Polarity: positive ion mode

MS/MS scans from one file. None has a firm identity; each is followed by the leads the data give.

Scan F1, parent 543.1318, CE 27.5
543.132 | 100% [precursor]; 539.750 | 1%; 467.331 | 1%; 381.079 | 16% [C15H18NaO10+]; 363.068 | 5%; 278.115 | 1%; 202.893 | 1%; 186.916 | 1%; 123.146 | 1%; 108.119 | 1%; 84.082 | 1%; 70.066 | 1%; 65.999 | 1%
Call: Best ion formula, uncertain: C21H28NaO15+. Confidence 0.79.

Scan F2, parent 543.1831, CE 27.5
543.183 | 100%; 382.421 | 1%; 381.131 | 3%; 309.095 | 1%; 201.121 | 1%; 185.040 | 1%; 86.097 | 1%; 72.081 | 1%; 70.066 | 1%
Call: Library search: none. No formula scored well. Mass differences fit C6H10O5 to 381.131. Fragments with one fitting formula: 72.081 C4H10N+.

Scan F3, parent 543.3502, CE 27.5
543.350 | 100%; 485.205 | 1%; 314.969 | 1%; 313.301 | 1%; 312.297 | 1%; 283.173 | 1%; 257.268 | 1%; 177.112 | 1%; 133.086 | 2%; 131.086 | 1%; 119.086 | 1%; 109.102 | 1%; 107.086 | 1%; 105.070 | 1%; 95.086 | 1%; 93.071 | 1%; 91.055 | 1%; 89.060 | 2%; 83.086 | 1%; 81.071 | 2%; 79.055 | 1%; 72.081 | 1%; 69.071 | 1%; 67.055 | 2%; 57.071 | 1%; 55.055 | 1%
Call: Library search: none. No formula scored well. Fragments with one fitting formula: 133.086 C6H13O3+, 131.086 C10H11+, 119.086 C9H11+, 109.102 C8H13+, 107.086 C8H11+, 105.070 C8H9+, 93.071 C7H9+, 91.055 C7H7+, 89.060 C4H9O2+, 83.086 C6H11+, 81.071 C6H9+, 72.081 C4H10N+. Possible markers: 133.086 (polyethylene glycol unit), 91.055 (benzyl or tropylium), 89.060 (polyethylene glycol unit).

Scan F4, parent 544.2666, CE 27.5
485.254 | 5%; 457.229 | 9%; 337.273 | 22%; 207.998 | 100% [C3H8NNaO6P+]; 146.982 | 4% [C2H5NaO4P+]; 120.966 | 32%; 119.086 | 2%; 110.022 | 8% [C3H5NNaO2+]; 109.102 | 4%; 107.086 | 2%; 105.070 | 2%; 97.102 | 2%; 95.086 | 12% [C7H11+]; 93.070 | 4% [C7H9+]; 91.055 | 3%; 86.097 | 3%; 83.086 | 5% [C6H11+]; 81.071 | 17% [C6H9+]; 79.055 | 5% [C6H7+]; 69.071 | 10% [C5H9+]; 67.055 | 17% [C5H7+]; 57.034 | 5% [C3H5O+]; 55.055 | 9% [C4H7+]
Call: Likely the lipid LPS 18:2 (C24H44NO9P, [M+Na]+). Confidence 0.75.

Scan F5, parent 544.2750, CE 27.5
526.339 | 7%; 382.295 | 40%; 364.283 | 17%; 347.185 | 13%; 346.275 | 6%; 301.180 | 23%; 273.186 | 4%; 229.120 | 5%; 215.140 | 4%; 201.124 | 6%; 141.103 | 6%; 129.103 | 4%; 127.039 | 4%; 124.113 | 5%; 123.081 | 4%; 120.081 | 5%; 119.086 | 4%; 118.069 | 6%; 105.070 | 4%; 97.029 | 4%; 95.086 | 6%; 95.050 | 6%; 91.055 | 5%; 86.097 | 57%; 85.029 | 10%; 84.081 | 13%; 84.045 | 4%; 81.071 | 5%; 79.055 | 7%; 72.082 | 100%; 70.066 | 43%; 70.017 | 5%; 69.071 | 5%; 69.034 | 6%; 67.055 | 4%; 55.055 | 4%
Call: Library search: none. No formula scored well. Fragments with one fitting formula: 141.103 C7H13N2O+, 124.113 C8H14N+, 120.081 C8H10N+, 95.086 C7H11+, 95.050 C6H7O+, 86.097 C5H12N+, 85.029 C4H5O2+, 84.081 C5H10N+, 79.055 C6H7+. Possible markers: 86.097 (leucine or isoleucine immonium).

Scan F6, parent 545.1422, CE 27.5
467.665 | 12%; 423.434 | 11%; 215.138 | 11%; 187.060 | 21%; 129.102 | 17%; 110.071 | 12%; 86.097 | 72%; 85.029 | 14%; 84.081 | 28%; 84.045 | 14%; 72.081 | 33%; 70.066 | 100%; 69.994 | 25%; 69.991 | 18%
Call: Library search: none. No formula scored well. Fragments with one fitting formula: 129.102 C6H13N2O+, 110.071 C5H8N3+, 86.097 C5H12N+, 85.029 C4H5O2+, 84.081 C5H10N+, 84.045 C4H6NO+, 72.081 C4H10N+. Possible markers: 86.097 (leucine or isoleucine immonium), 84.081 (lysine or pipecolate immonium).

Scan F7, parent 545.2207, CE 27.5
545.220 | 98% [precursor]; 348.099 | 4%; 347.095 | 100% [C12H20NaO10+]; 221.115 | 5% [C11H18NaO3+]; 129.102 | 2%; 95.086 | 2%; 86.097 | 5%; 85.029 | 4%; 84.081 | 4%; 72.082 | 8%; 70.066 | 9%; 69.034 | 2%
Call: Likely formula C23H38O13 ([M+Na]+, ion C23H38NaO13+). Confidence 0.79.
Candidates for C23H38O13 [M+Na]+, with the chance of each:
  CC=CC=C(C)C(O)C(C)(C)C(=O)OC1C(CO)OC(OC2C(O)C(O)C(O)C(O)C2O)C(O)C1O, p=0.38
  not listed, p=0.62

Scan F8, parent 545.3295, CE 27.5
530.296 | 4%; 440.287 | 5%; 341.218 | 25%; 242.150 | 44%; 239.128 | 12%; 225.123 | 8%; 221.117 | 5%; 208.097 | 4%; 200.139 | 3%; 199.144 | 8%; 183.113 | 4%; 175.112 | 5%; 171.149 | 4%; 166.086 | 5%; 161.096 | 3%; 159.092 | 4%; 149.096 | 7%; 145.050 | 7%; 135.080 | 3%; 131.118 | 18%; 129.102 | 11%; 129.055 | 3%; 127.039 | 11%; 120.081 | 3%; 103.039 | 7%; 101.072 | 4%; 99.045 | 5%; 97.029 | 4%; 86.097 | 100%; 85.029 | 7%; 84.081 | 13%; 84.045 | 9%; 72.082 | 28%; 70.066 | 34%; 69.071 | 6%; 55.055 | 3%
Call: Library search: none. No formula scored well. Fragments with one fitting formula: 149.096 C10H13O+, 145.050 C6H9O4+, 131.118 C6H15N2O+, 129.102 C6H13N2O+, 127.039 C6H7O3+, 103.039 C4H7O3+, 86.097 C5H12N+, 85.029 C4H5O2+, 84.081 C5H10N+, 84.045 C4H6NO+. Possible markers: 86.097 (leucine or isoleucine immonium).
